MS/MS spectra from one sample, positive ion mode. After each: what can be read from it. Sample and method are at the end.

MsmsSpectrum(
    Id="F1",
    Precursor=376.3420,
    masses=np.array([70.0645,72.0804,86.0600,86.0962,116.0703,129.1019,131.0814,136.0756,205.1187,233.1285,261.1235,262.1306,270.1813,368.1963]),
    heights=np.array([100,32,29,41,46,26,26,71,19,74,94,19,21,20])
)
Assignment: Ion formula probably C21H46NO4+. tR 61 s.

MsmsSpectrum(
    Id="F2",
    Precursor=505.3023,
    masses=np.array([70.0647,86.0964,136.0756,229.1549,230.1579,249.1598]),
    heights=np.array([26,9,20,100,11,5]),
    assignment=["C4H8N+","C5H12N+","C8H10NO+","C11H21N2O3+","","C14H21N2O2+"]
)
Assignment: Tentatively CCC(C)C(NC(=O)C1CCCN1C(=O)C(NC(=O)C(N)Cc1ccc(O)cc1)C(C)CC)C(=O)O or a related isomer (C26H40N4O6, [M+H]+). Estimated probability 0.53. tR 206 s.

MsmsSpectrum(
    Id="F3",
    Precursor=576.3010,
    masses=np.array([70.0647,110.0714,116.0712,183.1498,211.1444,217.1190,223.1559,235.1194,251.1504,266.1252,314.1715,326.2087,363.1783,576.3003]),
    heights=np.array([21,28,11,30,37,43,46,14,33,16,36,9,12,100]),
    assignment=["C4H8N+","C5H8N3+","C5H10NO2+","","C11H19N2O2+","","C11H19N4O+","C11H15N4O2+","C12H19N4O2+","C11H16N5O3+","","C18H30O5+•","C18H25N3O5+•","C23H42N7O10+ precursor"]
)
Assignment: Ion formula probably C23H42N7O10+. The call may need more than this one scan. Estimated probability 0.67. tR 92 s.

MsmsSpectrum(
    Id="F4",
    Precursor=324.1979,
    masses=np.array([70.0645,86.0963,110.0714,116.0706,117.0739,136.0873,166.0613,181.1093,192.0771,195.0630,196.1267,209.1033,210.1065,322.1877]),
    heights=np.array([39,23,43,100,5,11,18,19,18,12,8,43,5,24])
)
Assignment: Low-mass fragments fit 116.0706 C5H10NO2+, 110.0714 C5H8N3+, 86.0963 C5H12N+, 70.0645 C4H8N+. Commonly read as 110.0714 (histidine immonium), 86.0963 (leucine or isoleucine immonium), 70.0645 (proline immonium), though other structures fit. tR 237 s.

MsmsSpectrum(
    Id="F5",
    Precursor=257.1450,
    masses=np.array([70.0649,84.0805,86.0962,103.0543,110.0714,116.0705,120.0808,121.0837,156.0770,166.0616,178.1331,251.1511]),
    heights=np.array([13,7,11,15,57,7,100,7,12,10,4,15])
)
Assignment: Low-mass fragments fit 110.0714 C5H8N3+, 86.0962 C5H12N+, 84.0805 C5H10N+, 70.0649 C4H8N+. Commonly read as 110.0714 (histidine immonium), though other structures fit. tR 150 s.

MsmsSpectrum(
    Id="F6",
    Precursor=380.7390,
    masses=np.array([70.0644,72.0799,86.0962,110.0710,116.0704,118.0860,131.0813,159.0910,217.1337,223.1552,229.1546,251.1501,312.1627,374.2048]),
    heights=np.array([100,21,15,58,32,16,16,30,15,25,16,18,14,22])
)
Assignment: Low-mass fragments fit 159.0910 C10H11N2+, 131.0813 C5H11N2O2+, 118.0860 C5H12NO2+, 116.0704 C5H10NO2+, 110.0710 C5H8N3+, 86.0962 C5H12N+, 70.0644 C4H8N+. Commonly read as 159.0910 (tryptophan immonium), 110.0710 (histidine immonium), 86.0962 (leucine or isoleucine immonium), though other structures fit. tR 268 s.

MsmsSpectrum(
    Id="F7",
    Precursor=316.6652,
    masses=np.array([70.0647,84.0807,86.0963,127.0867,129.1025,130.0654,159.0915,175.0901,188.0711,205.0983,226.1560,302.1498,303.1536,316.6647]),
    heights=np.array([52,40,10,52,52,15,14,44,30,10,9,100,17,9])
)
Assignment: Low-mass fragments fit 86.0963 C5H12N+, 84.0807 C5H10N+, 70.0647 C4H8N+. Commonly read as 84.0807 (lysine or pipecolate immonium), 70.0647 (proline immonium), though other structures fit. tR 189 s.

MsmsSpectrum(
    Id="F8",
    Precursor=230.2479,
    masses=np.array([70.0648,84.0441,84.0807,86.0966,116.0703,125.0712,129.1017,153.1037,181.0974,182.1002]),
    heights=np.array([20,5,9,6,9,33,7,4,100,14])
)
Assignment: Ion C14H32NO+, likely [M+H]+ of C14H31NO; structure open. Some main peaks are unassigned, so the spectrum may be mixed. tR 61 s.

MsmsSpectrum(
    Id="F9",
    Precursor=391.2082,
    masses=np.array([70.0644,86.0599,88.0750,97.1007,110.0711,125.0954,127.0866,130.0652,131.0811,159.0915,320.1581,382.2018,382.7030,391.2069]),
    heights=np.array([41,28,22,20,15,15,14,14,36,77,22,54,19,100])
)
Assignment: Low-mass fragments fit 159.0915 C10H11N2+, 131.0811 C5H11N2O2+, 130.0652 C9H8N+, 127.0866 C6H11N2O+, 110.0711 C5H8N3+, 97.1007 C7H13+, 88.0750 C4H10NO+, 86.0599 C4H8NO+, 70.0644 C4H8N+. Commonly read as 159.0915 (tryptophan immonium), 130.0652 (indole methylene), 110.0711 (histidine immonium), though other structures fit. tR 267 s.

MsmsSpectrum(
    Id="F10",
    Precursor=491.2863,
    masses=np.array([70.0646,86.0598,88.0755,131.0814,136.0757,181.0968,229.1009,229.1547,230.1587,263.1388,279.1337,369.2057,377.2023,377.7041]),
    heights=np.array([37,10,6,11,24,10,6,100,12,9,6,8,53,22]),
    assignment=["C4H8N+","C4H8NO+","C4H10NO+","C5H11N2O2+","C8H10NO+","C9H13N2O2+","C18H13+","C11H21N2O3+","","C14H19N2O3+","C14H19N2O4+","C23H29O4+ (loss of C2H10N4O2)","",""]
)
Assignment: Ion formula probably C25H39N4O6+. Estimated probability 0.69. tR 157 s.
Candidates for C25H38N4O6 [M+H]+, with the chance of each: tyrosyl-l-valyl-l-prolyl-l-leucine, CC(C)CC(NC(=O)C1CCCN1C(=O)C(NC(=O)C(N)Cc1ccc(O)cc1)C(C)C)C(=O)O (9%) | CCC(C)C(NC(=O)C1CCCN1C(=O)C(NC(=O)C(N)Cc1ccc(O)cc1)C(C)C)C(=O)O (in silico) (7%) | not listed (84%)

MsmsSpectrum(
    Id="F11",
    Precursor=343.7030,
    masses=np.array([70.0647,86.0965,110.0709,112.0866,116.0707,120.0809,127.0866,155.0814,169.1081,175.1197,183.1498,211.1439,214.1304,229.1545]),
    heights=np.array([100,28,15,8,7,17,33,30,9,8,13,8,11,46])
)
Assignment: Low-mass fragments fit 127.0866 C6H11N2O+, 116.0707 C5H10NO2+, 112.0866 C5H10N3+, 110.0709 C5H8N3+, 86.0965 C5H12N+, 70.0647 C4H8N+. Commonly read as 110.0709 (histidine immonium), 86.0965 (leucine or isoleucine immonium), 70.0647 (proline immonium), though other structures fit. tR 206 s.

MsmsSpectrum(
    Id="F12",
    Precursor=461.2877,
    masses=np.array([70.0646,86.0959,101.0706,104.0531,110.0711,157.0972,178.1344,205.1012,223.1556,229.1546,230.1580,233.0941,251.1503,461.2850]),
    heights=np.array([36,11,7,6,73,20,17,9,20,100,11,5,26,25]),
    assignment=["C4H8N+","C5H12N+","C4H9N2O+","","C5H8N3+","C7H13N2O2+","C10H16N3+","C16H13+","C11H19N4O+","C11H21N2O3+","","","C12H19N4O2+","C23H37N6O4+ precursor"]
)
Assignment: Ion formula probably C23H37N6O4+. Another ion of the same compound would help confirm this. Estimated probability 0.64. tR 177 s.

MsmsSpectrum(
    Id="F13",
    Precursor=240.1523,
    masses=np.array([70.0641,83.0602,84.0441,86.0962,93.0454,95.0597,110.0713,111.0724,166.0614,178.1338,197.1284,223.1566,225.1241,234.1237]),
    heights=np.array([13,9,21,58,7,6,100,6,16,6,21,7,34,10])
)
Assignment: Low-mass fragments fit 110.0713 C5H8N3+, 95.0597 C5H7N2+, 86.0962 C5H12N+, 83.0602 C4H7N2+. Commonly read as 110.0713 (histidine immonium), 86.0962 (leucine or isoleucine immonium), though other structures fit. tR 88 s.

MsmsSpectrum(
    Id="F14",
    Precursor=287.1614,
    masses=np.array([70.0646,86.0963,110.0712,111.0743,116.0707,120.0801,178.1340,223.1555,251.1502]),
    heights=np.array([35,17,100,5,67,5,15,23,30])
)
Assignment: Ion C13H23N2O5+, likely [M+H]+ of C13H22N2O5; structure open. tR 157 s.

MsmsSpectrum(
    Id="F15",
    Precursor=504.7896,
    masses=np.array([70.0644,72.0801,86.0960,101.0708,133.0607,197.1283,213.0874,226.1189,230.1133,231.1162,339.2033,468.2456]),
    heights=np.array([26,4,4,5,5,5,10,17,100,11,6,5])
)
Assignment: Low-mass fragments fit 101.0708 C4H9N2O+, 70.0644 C4H8N+. Commonly read as 70.0644 (proline immonium), though other structures fit. tR 294 s.

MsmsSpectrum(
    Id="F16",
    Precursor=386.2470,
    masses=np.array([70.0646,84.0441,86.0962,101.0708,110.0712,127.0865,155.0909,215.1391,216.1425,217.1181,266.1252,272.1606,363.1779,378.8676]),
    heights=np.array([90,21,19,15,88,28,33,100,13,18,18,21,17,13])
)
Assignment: Low-mass fragments fit 127.0865 C6H11N2O+, 110.0712 C5H8N3+, 101.0708 C4H9N2O+, 86.0962 C5H12N+, 84.0441 C4H6NO+, 70.0646 C4H8N+. Commonly read as 110.0712 (histidine immonium), 86.0962 (leucine or isoleucine immonium), 84.0441 (glutamate or glutamine fragment), though other structures fit. Ranked ion formulas (unconfirmed): C19H36N3O3S+ (52% of fragment height). tR 75 s.

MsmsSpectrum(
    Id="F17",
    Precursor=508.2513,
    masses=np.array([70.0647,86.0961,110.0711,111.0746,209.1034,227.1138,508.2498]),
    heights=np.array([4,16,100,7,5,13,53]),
    assignment=["C4H8N+","C5H12N+","C5H8N3+","","C9H13N4O2+","C9H15N4O3+","C22H34N7O7+ precursor"]
)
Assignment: Ion C22H34N7O7+, likely [M+H]+ of C22H33N7O7; structure open. Likely class: Polypeptides. A better scan would help confirm this. Estimated probability 0.90. tR 104 s.
Candidates for C22H33N7O7 [M+H]+, with the chance of each: CCC(C)C(NC(=O)CNC(=O)C1CCC(=O)N1)C(=O)NC(Cc1cnc[nH]1)C(=O)NC(C)C(=O)O (in silico) (17%) | not listed (83%)

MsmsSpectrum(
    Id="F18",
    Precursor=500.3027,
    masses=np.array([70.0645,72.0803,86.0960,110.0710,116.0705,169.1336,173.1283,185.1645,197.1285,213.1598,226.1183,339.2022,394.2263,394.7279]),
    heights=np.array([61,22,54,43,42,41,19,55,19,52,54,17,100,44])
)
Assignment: Low-mass fragments fit 173.1283 C8H17N2O2+, 169.1336 C9H17N2O+, 116.0705 C5H10NO2+, 110.0710 C5H8N3+, 86.0960 C5H12N+, 72.0803 C4H10N+, 70.0645 C4H8N+. Commonly read as 110.0710 (histidine immonium), 86.0960 (leucine or isoleucine immonium), 70.0645 (proline immonium), though other structures fit. tR 267 s.

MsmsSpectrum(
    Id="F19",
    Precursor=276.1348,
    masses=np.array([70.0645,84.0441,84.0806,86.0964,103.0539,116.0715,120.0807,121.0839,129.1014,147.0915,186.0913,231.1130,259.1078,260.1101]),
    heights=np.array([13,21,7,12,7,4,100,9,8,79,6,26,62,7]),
    assignment=["C4H8N+","C4H6NO+ (loss of C10H12N2O2)","C5H10N+ (loss of C9H8N2O3)","C5H12N+ (loss of C9H6N2O3)","C8H7+ (loss of C6H11N3O3)","","","","C6H13N2O+ (loss of C8H5NO2)","C9H11N2+ (loss of C5H7NO3)","C12H12NO+ (loss of C2H6N2O2)","C13H15N2O2+ (loss of CH3NO)","C14H15N2O3+ (loss of NH3)",""]
)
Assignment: [M+H]+ of C14H17N3O3; probably Cyclo(S-Phe-S-Gln), NC(=O)CCC1NC(=O)C(Cc2ccccc2)NC1=O or a near isomer. Likely class: Carboxylic acids and derivatives. Estimated probability 0.70. tR 97 s.
Candidates for C14H17N3O3 [M+H]+, with the chance of each: Cyclo(S-Phe-S-Gln), NC(=O)CCC1NC(=O)C(Cc2ccccc2)NC1=O (70%) | not listed (30%)

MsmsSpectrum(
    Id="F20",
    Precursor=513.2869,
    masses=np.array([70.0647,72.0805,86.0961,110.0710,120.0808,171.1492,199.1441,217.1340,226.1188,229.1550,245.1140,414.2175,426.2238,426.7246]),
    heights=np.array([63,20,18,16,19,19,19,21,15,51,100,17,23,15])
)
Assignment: Low-mass fragments fit 171.1492 C9H19N2O+, 110.0710 C5H8N3+, 86.0961 C5H12N+, 72.0805 C4H10N+, 70.0647 C4H8N+. Commonly read as 110.0710 (histidine immonium), 86.0961 (leucine or isoleucine immonium), 70.0647 (proline immonium), though other structures fit. tR 242 s.

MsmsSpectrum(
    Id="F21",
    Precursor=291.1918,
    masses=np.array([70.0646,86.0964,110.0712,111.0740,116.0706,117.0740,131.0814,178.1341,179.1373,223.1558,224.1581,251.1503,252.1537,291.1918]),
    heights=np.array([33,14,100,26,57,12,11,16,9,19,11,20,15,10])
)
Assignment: Ion formula probably C13H27N2O5+. tR 219 s.

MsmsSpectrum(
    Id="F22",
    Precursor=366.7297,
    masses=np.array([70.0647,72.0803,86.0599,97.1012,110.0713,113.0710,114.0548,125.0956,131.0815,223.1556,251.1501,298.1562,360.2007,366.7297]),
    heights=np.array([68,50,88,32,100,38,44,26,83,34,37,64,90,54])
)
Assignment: Low-mass fragments fit 131.0815 C5H11N2O2+, 114.0548 C5H8NO2+, 113.0710 C5H9N2O+, 110.0713 C5H8N3+, 97.1012 C7H13+, 86.0599 C4H8NO+, 72.0803 C4H10N+, 70.0647 C4H8N+. Commonly read as 110.0713 (histidine immonium), 70.0647 (proline immonium), though other structures fit. tR 151 s.

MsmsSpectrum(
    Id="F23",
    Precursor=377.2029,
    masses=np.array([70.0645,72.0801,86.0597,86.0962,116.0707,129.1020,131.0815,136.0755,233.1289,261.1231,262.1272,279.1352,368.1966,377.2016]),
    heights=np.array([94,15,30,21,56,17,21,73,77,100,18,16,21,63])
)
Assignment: Low-mass fragments fit 136.0755 C8H10NO+, 131.0815 C5H11N2O2+, 129.1020 C6H13N2O+, 116.0707 C5H10NO2+, 86.0962 C5H12N+, 86.0597 C4H8NO+, 72.0801 C4H10N+, 70.0645 C4H8N+. Commonly read as 136.0755 (tyrosine immonium), 86.0962 (leucine or isoleucine immonium), 70.0645 (proline immonium), though other structures fit. Ranked ion formulas (unconfirmed): C15H29N4O7+ (89% of fragment height). tR 63 s.

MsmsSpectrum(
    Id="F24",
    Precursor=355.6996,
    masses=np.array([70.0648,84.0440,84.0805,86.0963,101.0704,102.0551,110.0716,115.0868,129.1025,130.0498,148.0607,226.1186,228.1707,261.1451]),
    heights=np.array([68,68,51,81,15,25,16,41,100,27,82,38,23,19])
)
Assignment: Low-mass fragments fit 130.0498 C5H8NO3+, 129.1025 C6H13N2O+, 115.0868 C5H11N2O+, 102.0551 C4H8NO2+, 101.0704 C4H9N2O+, 86.0963 C5H12N+, 84.0805 C5H10N+, 84.0440 C4H6NO+, 70.0648 C4H8N+. Commonly read as 86.0963 (leucine or isoleucine immonium), 84.0805 (lysine or pipecolate immonium), 84.0440 (glutamate or glutamine fragment), though other structures fit. tR 148 s.

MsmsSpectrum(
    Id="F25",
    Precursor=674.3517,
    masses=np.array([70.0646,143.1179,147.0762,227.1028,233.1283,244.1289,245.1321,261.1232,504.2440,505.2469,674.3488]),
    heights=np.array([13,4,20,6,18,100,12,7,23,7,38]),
    assignment=["C4H8N+","C7H15N2O+","C5H11N2O3+","C10H15N2O4+","C13H17N2O2+","C10H18N3O4+","","C14H17N2O3+","C24H34N5O7+ (loss of C8H14N2O2)","","C32H48N7O9+ precursor"]
)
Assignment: Tentatively CC(N)C(=O)NC(C(=O)N1CCCC1C(=O)NC(Cc1ccc(O)cc1)C(=O)N1CCCC1C(=O)NC(CCC(N)=O)C(=O)O)C(C)C or a related isomer (C32H47N7O9, [M+H]+). Estimated probability 0.51. tR 177 s.
Candidates for C32H47N7O9 [M+H]+, with the chance of each: CC(N)C(=O)NC(C(=O)N1CCCC1C(=O)NC(Cc1ccc(O)cc1)C(=O)N1CCCC1C(=O)NC(CCC(N)=O)C(=O)O)C(C)C (51%) | not listed (49%)

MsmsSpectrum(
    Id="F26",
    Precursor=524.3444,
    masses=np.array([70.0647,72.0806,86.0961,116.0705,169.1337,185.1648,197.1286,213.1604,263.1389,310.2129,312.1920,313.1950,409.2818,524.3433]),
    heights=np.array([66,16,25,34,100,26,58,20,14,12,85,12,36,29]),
    assignment=["C4H8N+","C4H10N+","C5H12N+","C5H10NO2+","C9H17N2O+","C10H21N2O+","C10H17N2O2+","C11H21N2O2+","C14H19N2O3+","C16H28N3O3+","C15H26N3O4+","","","C26H46N5O6+ precursor"]
)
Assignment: Tentatively CC(C)CC(NC(=O)C(N)C(C)C)C(=O)N1CCCC1C(=O)NC(C(=O)N1CCCC1C(=O)O)C(C)C or a related isomer (C26H45N5O6, [M+H]+). Estimated probability 0.53. tR 251 s.
Candidates for C26H45N5O6 [M+H]+, with the chance of each: CC(C)CC(NC(=O)C(N)C(C)C)C(=O)N1CCCC1C(=O)NC(C(=O)N1CCCC1C(=O)O)C(C)C (35%) | CCC(C)C(NC(=O)C(N)C(C)C)C(=O)N1CCCC1C(=O)NC(C(=O)N1CCCC1C(=O)O)C(C)C (in silico) (3%) | not listed (62%)

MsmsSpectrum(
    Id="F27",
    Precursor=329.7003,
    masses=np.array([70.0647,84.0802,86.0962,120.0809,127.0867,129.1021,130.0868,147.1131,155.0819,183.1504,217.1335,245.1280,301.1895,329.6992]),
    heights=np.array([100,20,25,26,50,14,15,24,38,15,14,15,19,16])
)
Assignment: Low-mass fragments fit 129.1021 C6H13N2O+, 127.0867 C6H11N2O+, 86.0962 C5H12N+, 84.0802 C5H10N+, 70.0647 C4H8N+. Commonly read as 86.0962 (leucine or isoleucine immonium), 84.0802 (lysine or pipecolate immonium), 70.0647 (proline immonium), though other structures fit. tR 205 s.

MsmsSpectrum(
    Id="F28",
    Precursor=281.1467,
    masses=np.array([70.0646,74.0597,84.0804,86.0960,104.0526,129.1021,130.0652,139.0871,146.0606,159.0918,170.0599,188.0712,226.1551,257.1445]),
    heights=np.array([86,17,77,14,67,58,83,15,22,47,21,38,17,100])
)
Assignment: Low-mass fragments fit 139.0871 C7H11N2O+, 129.1021 C6H13N2O+, 86.0960 C5H12N+, 84.0804 C5H10N+, 74.0597 C3H8NO+, 70.0646 C4H8N+. Commonly read as 84.0804 (lysine or pipecolate immonium), 70.0646 (proline immonium), though other structures fit. tR 164 s.

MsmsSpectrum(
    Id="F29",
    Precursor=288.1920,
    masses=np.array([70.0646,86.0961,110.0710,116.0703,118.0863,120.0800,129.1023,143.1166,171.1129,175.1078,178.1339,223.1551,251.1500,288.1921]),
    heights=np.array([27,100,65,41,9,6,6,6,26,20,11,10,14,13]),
    assignment=["C4H8N+","C5H12N+","C5H8N3+ (loss of C8H18O4)","C5H10NO2+ (loss of C8H16N2O2)","C5H12NO2+ (loss of C8H14N2O2)","","C6H13N2O+ (loss of C7H13NO3)","","C8H15N2O2+ (loss of C5H11NO2)","C7H15N2O3+ (loss of C6H11NO)","C10H16N3+ (loss of C3H10O4)","","","C13H26N3O4+ precursor"]
)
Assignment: Ion formula probably C13H26N3O4+. A better scan would help confirm this. Estimated probability 0.71. tR 99 s.
Candidates for C13H25N3O4 [M+H]+, with the chance of each: Leu-Gly-Val, CC(C)CC(N)C(=O)NCC(=O)NC(C(=O)O)C(C)C (8%) | Ile-Gly-Val, CCC(C)C(N)C(=O)NCC(=O)NC(C(=O)O)C(C)C (6%) | not listed (86%)

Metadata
Species: Burkholderia
MS platform: impact
Preparation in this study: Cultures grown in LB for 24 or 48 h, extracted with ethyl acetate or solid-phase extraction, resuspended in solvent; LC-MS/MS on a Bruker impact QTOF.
This injection: time: 48 h; extract: solid-phase extraction; medium: LB
Study: Burkholderia trimethoprim LB
MassIVE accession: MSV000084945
